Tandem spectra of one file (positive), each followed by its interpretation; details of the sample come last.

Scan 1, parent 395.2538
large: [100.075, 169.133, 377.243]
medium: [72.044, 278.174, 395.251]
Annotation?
Fragments with one fitting formula: 100.075 C5H10NO+, 72.044 C3H6NO+. No confident formula. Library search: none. tR 268 s.

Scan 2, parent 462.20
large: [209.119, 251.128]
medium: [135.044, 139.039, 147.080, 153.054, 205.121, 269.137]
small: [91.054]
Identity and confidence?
Fragments with one fitting formula: 153.054 C8H9O3+, 139.039 C7H7O3+. No confident formula. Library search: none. tR 269 s.

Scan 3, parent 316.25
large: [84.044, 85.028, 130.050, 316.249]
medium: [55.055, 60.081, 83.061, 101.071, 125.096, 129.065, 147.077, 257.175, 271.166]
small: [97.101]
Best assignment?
Fragments with one fitting formula: 130.050 C5H8NO3+, 101.071 C4H9N2O+, 85.028 C4H5O2+, 84.044 C4H6NO+, 83.061 C4H7N2+, 60.081 C3H10N+, 55.055 C4H7+. No confident formula. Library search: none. tR 269 s.

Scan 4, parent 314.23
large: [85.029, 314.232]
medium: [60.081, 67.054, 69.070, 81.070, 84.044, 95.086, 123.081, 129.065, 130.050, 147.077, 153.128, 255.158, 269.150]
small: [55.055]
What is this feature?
Fragments with one fitting formula: 95.086 C7H11+, 85.029 C4H5O2+, 84.044 C4H6NO+, 81.070 C6H9+, 69.070 C5H9+, 67.054 C5H7+, 60.081 C3H10N+. No confident formula. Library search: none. tR 270 s.

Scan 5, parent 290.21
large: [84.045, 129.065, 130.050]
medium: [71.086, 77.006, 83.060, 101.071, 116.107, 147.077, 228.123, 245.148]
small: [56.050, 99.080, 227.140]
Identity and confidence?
Fragments with one fitting formula: 116.107 C6H14NO+, 84.045 C4H6NO+, 83.060 C4H7N2+, 71.086 C5H11+. No confident formula. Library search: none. tR 271 s.

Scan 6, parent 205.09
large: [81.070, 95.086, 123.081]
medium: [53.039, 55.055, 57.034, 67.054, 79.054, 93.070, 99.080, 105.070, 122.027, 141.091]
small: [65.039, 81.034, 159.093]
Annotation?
Fragments with one fitting formula: 141.091 C8H13O2+, 99.080 C6H11O+, 95.086 C7H11+, 81.070 C6H9+, 67.054 C5H7+, 57.034 C3H5O+, 55.055 C4H7+, 53.039 C4H5+. No confident formula. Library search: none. tR 271 s.

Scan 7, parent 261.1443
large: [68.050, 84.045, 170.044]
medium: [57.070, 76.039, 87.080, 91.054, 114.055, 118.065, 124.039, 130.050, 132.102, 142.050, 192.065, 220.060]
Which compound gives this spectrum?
Fragments with one fitting formula: 142.050 C6H8NO3+, 132.102 C6H14NO2+, 130.050 C5H8NO3+, 114.055 C5H8NO2+, 87.080 C5H11O+, 84.045 C4H6NO+, 76.039 C2H6NO2+, 68.050 C4H6N+, 57.070 C4H9+. No confident formula. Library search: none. tR 272 s.

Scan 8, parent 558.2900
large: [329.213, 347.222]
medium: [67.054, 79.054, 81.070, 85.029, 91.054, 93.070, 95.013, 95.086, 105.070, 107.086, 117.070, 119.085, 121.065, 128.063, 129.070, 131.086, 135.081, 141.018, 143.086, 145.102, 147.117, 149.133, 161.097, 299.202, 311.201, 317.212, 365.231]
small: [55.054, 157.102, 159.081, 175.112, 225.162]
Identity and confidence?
Fragments with one fitting formula: 147.117 C11H15+, 143.086 C11H11+, 131.086 C10H11+, 129.070 C10H9+, 121.065 C8H9O+, 119.085 C9H11+, 117.070 C9H9+, 107.086 C8H11+, 105.070 C8H9+, 95.086 C7H11+, 95.013 C5H3O2+, 93.070 C7H9+, 91.054 C7H7+, 85.029 C4H5O2+, 81.070 C6H9+, 79.054 C6H7+, 67.054 C5H7+. No confident formula. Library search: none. tR 272 s.

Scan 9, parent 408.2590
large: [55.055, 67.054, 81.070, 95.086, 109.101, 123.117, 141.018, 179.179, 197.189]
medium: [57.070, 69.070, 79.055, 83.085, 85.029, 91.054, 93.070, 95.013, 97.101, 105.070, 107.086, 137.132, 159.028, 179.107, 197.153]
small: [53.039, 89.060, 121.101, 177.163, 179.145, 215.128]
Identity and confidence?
Fragments with one fitting formula: 137.132 C10H17+, 123.117 C9H15+, 109.101 C8H13+, 107.086 C8H11+, 105.070 C8H9+, 97.101 C7H13+, 95.086 C7H11+, 95.013 C5H3O2+, 93.070 C7H9+, 91.054 C7H7+, 85.029 C4H5O2+, 83.085 C6H11+, 81.070 C6H9+, 79.055 C6H7+, 69.070 C5H9+, 67.054 C5H7+, 57.070 C4H9+, 55.055 C4H7+. No confident formula. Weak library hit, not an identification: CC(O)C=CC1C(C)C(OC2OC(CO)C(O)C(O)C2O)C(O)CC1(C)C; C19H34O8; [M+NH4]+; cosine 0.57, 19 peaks. tR 273 s.

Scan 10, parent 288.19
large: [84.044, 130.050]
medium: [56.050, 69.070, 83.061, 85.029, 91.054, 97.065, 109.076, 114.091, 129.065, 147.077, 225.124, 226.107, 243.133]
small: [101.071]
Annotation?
Fragments with one fitting formula: 147.077 C5H11N2O3+, 130.050 C5H8NO3+, 114.091 C6H12NO+, 109.076 C6H9N2+, 97.065 C6H9O+, 85.029 C4H5O2+, 84.044 C4H6NO+, 83.061 C4H7N2+, 69.070 C5H9+, 56.050 C3H6N+. No confident formula. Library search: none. tR 273 s.

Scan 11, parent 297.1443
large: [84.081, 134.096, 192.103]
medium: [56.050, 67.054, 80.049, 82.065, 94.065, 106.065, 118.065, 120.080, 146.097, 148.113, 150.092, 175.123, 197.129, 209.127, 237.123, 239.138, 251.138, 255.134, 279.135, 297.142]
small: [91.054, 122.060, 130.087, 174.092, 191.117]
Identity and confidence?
Fragments with one fitting formula: 150.092 C9H12NO+, 148.113 C10H14N+, 146.097 C10H12N+, 134.096 C9H12N+, 120.080 C8H10N+, 118.065 C8H8N+, 106.065 C7H8N+, 94.065 C6H8N+, 84.081 C5H10N+, 82.065 C5H8N+, 80.049 C5H6N+, 67.054 C5H7+, 56.050 C3H6N+. No confident formula. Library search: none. tR 274 s.

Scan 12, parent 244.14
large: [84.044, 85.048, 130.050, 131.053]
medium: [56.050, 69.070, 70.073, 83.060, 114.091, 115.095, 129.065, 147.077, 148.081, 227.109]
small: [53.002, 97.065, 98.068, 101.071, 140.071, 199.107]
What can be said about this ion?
Fragments with one fitting formula: 147.077 C5H11N2O3+, 114.091 C6H12NO+, 83.060 C4H7N2+. No confident formula. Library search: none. tR 274 s.

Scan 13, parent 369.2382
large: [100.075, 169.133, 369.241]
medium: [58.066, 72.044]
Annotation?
Fragments with one fitting formula: 100.075 C5H10NO+, 72.044 C3H6NO+, 58.066 C3H8N+. No confident formula. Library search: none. tR 274 s.

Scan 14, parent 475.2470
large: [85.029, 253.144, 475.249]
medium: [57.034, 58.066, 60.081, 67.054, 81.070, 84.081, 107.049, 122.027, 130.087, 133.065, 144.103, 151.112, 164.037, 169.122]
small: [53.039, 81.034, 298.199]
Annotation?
Fragments with one fitting formula: 169.122 C10H17O2+, 151.112 C10H15O+, 130.087 C6H12NO2+, 85.029 C4H5O2+, 84.081 C5H10N+, 81.070 C6H9+, 67.054 C5H7+, 60.081 C3H10N+, 58.066 C3H8N+, 57.034 C3H5O+. No confident formula. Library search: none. tR 275 s.

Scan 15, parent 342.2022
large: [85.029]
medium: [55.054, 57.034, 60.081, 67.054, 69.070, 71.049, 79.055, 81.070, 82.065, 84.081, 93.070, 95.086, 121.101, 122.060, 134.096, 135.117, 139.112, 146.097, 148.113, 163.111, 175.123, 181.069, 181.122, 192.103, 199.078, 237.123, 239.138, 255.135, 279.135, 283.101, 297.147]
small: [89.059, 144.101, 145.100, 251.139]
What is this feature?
Fragments with one fitting formula: 148.113 C10H14N+, 146.097 C10H12N+, 139.112 C9H15O+, 135.117 C10H15+, 134.096 C9H12N+, 122.060 C7H8NO+, 121.101 C9H13+, 95.086 C7H11+, 93.070 C7H9+, 85.029 C4H5O2+, 84.081 C5H10N+, 82.065 C5H8N+, 81.070 C6H9+, 79.055 C6H7+, 71.049 C4H7O+, 69.070 C5H9+, 67.054 C5H7+, 60.081 C3H10N+, 57.034 C3H5O+, 55.054 C4H7+. No confident formula. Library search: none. tR 275 s.

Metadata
Organism: Homo sapiens
Mass spectrometer: Q Exactive
Material: urine
Clinical group: resistant hypertension patients
Extract: chloroform/methanol/water (1:3:1)
Method: pHILIC, Q Exactive, positive mode MS/MS
Smoking: ExSmoker
Title: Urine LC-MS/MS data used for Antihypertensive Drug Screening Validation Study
